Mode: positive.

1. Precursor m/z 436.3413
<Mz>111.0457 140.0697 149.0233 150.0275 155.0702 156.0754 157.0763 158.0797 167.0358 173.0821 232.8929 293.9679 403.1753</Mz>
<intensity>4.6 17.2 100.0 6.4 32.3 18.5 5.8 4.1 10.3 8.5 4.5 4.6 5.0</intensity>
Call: Tentative composition C26H46NO4+. This scan alone may not settle the call. RT 173 s.
Fragment ions: 173.0821: C8H13O4+; 155.0702: C8H11O3+; 149.0233: C8H5O3+

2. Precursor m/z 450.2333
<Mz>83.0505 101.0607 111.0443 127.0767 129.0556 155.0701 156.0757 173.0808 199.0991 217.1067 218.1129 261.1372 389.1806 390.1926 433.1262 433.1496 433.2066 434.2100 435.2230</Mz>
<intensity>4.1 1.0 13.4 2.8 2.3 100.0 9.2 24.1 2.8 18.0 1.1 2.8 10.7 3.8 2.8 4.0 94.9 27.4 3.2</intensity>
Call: Likely 1,4,7,14,17,20-hexaoxacyclohexacosane-8,13,21,26-tetrone, O=C1CCCCC(=O)OCCOCCOC(=O)CCCCC(=O)OCCOCCO1 (C20H32O10, [M+NH4]+). Likely class: Carboxylic acids and derivatives. RT 177 s.
Structure candidates for C20H32O10 [M+NH4]+, most likely first: 0.74 1,4,7,14,17,20-hexaoxacyclohexacosane-8,13,21,26-tetrone, O=C1CCCCC(=O)OCCOCCOC(=O)CCCCC(=O)OCCOCCO1; 0.26 none of these
Fragment ions: 433.2066: C20H33O10+ loss of NH3; 389.1806: C18H29O9+ loss of C2H7NO; 173.0808: C8H13O4+; 155.0701: C8H11O3+; 111.0443: C6H7O2+; 83.0505: C5H7O+

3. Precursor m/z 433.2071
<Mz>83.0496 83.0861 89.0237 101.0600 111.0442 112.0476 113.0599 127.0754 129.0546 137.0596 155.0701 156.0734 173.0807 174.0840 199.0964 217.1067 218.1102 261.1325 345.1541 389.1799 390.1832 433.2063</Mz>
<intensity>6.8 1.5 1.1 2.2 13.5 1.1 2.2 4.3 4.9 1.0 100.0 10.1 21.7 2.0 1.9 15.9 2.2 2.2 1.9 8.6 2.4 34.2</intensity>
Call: Tentative composition C20H33O10+. This scan alone may not settle the call. RT 171 s.
Structure candidates for C20H32O10 [M+H]+, most likely first: 0.26 1,4,7,14,17,20-hexaoxacyclohexacosane-8,13,21,26-tetrone, O=C1CCCCC(=O)OCCOCCOC(=O)CCCCC(=O)OCCOCCO1; 0.74 none of these
Fragment ions: 433.2063: C20H33O10+ (precursor); 173.0807: C8H13O4+; 155.0701: C8H11O3+; 129.0546: C6H9O3+; 127.0754: C7H11O2+; 111.0442: C6H7O2+; 83.0496: C5H7O+

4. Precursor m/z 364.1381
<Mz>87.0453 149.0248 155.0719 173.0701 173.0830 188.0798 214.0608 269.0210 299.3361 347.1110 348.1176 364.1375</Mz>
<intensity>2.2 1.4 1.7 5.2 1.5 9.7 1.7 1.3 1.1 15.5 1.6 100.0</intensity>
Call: Losses from the precursor: NH3 to 347.1110. Fragments with one fitting formula: 155.0719 C8H11O3+, 87.0453 C4H7O2+. No confident formula. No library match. RT 174 s.

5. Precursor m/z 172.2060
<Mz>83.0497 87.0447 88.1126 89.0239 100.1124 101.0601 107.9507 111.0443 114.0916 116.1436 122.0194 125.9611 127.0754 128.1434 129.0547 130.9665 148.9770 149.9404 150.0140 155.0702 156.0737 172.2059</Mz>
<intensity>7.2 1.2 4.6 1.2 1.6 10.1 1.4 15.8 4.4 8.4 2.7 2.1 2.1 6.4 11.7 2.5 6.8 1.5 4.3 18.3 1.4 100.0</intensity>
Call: Tentative composition C11H26N+. This spectrum alone may not be enough to confirm it. RT 178 s.

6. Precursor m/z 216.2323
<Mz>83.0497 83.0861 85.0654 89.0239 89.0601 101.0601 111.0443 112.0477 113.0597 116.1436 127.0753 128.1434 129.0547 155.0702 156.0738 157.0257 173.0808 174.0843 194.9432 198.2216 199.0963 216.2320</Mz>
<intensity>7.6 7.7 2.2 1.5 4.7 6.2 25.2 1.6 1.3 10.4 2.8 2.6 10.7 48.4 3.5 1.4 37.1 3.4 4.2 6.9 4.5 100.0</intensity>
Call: Losses from the precursor: H2O to 198.2216. Fragments with one fitting formula: 128.1434 C8H18N+, 116.1436 C7H18N+. No confident formula. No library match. RT 161 s.

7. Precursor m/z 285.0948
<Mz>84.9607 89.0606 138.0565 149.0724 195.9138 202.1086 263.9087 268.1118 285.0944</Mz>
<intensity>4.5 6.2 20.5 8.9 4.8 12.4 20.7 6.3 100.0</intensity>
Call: Tentative composition C11H18NaO7+. This ion alone may not settle the call. RT 160 s.

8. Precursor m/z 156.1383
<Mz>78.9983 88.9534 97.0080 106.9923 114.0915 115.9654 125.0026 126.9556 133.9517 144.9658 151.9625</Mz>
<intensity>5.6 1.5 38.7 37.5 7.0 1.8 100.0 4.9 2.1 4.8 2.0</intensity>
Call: Tentative composition C9H18NO+. May be an in-source fragment. Much of the strong signal is not assigned to this ion. RT 182 s.

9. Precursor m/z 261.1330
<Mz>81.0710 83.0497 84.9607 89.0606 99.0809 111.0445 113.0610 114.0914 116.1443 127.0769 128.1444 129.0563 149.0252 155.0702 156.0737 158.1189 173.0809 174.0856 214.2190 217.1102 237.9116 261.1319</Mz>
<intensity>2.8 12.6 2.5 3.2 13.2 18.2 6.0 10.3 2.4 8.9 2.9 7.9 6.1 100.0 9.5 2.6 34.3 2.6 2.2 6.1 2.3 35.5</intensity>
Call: Probably not a sample metabolite as such: magnesium adduct ion, MgC12H19N3O2+. RT 167 s.

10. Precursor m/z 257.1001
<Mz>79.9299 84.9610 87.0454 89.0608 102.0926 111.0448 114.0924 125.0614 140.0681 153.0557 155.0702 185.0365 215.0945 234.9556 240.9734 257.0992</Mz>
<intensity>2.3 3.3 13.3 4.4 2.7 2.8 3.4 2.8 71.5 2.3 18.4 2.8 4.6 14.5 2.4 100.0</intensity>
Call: Ion formula C10H18NaO6+; adduct and structure open. This ion alone may not settle the call. RT 164 s.

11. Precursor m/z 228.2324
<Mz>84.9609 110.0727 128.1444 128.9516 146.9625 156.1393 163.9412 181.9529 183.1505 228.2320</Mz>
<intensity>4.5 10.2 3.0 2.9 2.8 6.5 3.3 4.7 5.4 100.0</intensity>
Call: Tentative composition C14H30NO+. This scan alone may not settle the call. RT 178 s.

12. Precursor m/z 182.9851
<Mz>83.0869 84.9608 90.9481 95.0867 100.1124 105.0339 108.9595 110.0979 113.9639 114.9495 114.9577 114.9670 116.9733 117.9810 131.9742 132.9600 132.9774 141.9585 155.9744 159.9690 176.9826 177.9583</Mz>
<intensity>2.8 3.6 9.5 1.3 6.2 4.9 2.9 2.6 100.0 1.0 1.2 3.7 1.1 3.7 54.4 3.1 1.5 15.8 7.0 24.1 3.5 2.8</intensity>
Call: Reads as inorganic or metal-containing ion. RT 165 s.

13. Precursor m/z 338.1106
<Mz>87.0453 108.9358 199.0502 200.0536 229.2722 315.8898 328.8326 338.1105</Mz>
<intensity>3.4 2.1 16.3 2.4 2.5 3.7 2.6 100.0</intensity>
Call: Fragments with one fitting formula: 87.0453 C4H7O2+. Candidate ion formulas, none certain: C13H24NO5S2+, score 0.11. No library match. RT 184 s.

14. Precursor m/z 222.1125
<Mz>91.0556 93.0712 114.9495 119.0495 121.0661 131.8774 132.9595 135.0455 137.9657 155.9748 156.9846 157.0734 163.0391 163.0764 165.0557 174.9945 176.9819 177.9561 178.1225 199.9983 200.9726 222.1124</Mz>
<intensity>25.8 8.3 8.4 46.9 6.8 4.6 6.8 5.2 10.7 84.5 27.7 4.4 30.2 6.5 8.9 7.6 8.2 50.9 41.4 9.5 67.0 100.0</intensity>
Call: Ion formula C12H16NO3+; adduct and structure open. RT 172 s.

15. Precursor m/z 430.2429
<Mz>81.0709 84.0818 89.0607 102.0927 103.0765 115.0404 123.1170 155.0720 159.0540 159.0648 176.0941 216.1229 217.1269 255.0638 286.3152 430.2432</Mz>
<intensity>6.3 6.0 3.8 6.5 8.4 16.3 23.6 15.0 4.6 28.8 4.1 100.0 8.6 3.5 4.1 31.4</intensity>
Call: Likely COC(=O)CCC(=O)OCCN1C(C)(C)CC(OC(=O)CCC(=O)OC)CC1(C)C (C21H35NO8, [M+H]+). Likely class: Carboxylic acids and derivatives. RT 163 s.
Structure candidates for C21H35NO8 [M+H]+, most likely first: 0.76 COC(=O)CCC(=O)OCCN1C(C)(C)CC(OC(=O)CCC(=O)OC)CC1(C)C; 0.24 none of these
Fragment ions: 430.2432: C21H36NO8+ (precursor); 216.1229: C10H18NO4+; 155.0720: C8H11O3+; 123.1170: C9H15+; 115.0404: C5H7O3+ (*C(=O)CCC(=O)OC); 103.0765: C5H11O2+; 102.0927: C5H12NO+; 84.0818: C5H10N+ tetrahydropyridinium (piperidine type); 81.0709: C6H9+

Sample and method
Organism: Homo sapiens
Mass spectrometer: Q Exactive
Preparation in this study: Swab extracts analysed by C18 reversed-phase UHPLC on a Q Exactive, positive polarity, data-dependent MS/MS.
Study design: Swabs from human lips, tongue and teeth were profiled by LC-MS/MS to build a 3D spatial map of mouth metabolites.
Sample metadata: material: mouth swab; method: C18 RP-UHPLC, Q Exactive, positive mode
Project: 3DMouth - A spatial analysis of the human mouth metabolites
